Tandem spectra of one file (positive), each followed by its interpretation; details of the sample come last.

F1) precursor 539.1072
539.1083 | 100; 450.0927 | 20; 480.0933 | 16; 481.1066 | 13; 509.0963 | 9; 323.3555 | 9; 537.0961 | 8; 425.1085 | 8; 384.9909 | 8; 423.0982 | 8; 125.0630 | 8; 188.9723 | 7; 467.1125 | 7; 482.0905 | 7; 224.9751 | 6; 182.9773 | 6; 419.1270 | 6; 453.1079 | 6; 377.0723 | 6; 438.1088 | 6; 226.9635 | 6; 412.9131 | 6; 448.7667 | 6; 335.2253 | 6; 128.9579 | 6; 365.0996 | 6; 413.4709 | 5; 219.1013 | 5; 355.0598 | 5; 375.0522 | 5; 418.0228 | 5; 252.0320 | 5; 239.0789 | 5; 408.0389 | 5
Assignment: Mass differences fit CH2O to 509.0963, C3H2O3 to 453.1079. No confident formula. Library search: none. Elutes at 5.4 min.

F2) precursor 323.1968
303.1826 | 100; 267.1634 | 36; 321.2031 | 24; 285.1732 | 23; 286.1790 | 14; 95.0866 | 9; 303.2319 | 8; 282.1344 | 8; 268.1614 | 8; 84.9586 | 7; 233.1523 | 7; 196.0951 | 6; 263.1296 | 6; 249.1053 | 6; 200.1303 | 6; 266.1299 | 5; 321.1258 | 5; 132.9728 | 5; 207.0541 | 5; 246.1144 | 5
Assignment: Ion formula probably C20H28NaO2+. This ion alone may not settle the call. Some main peaks are unassigned, so the spectrum may be mixed. Elutes at 7.7 min.

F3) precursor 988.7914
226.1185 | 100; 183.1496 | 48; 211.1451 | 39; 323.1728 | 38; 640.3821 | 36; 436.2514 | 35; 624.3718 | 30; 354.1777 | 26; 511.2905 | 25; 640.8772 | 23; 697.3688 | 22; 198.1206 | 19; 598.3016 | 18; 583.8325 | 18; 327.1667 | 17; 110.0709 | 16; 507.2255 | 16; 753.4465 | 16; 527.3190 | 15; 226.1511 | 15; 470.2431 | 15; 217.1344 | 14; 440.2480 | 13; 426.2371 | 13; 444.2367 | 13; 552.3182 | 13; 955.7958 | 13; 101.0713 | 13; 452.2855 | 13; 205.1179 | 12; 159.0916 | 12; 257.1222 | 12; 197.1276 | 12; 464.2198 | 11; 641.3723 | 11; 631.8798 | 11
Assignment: By mass alone: 159.0916 C10H11N2+, 110.0709 C5H8N3+, 101.0713 C4H9N2O+. No confident formula. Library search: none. Elutes at 5.1 min.

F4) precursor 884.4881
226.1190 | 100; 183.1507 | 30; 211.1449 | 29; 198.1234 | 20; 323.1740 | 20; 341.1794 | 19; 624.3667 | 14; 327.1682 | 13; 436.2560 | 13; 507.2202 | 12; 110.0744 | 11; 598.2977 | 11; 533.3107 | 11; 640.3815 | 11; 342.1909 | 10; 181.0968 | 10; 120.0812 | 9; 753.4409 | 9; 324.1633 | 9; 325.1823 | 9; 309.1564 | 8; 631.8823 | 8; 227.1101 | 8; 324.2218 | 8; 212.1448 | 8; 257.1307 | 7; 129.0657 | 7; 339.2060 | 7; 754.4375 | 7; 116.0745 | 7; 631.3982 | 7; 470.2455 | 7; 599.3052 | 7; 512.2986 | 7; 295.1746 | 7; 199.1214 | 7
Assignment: By mass alone: 129.0657 C5H9N2O2+, 120.0812 C8H10N+. No confident formula. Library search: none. Elutes at 5.1 min.

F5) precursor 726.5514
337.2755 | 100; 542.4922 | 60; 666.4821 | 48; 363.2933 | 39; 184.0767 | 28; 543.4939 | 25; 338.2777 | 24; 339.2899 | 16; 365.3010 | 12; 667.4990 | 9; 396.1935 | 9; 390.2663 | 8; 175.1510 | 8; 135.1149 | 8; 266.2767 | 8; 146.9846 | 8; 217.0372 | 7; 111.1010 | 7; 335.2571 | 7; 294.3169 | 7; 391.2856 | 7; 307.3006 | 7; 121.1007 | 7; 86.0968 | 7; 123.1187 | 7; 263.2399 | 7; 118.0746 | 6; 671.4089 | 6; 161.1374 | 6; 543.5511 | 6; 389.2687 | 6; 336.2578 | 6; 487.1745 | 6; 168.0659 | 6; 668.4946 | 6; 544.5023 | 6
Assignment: Ion formula probably C41H76NO9+. This spectrum alone may not be enough to confirm it. Estimated probability 0.51. Elutes at 8.7 min.
Annotated peaks: m/z 86.0968 C5H12N+ | m/z 121.1007 C9H13+ | m/z 168.0659 C8H10NO3+ | m/z 184.0767 C12H10NO+ | m/z 294.3169 C20H40N+ | m/z 307.3006 C21H39O+ | m/z 335.2571 C21H35O3+ | m/z 337.2755 C21H37O3+ | m/z 339.2899 C21H39O3+ | m/z 363.2933 C26H37N+• | m/z 389.2687 C24H37O4+ | m/z 391.2856 C24H39O4+ | m/z 542.4922 C36H64NO2+ (loss of C5H12O7) | m/z 543.5511 C38H71O+ (loss of C3H5NO8)

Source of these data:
Species: Homo sapiens
MS platform: maXis
Extract: methanol-water (4:1)
Clinical group: healthy
Material: breast milk
Method: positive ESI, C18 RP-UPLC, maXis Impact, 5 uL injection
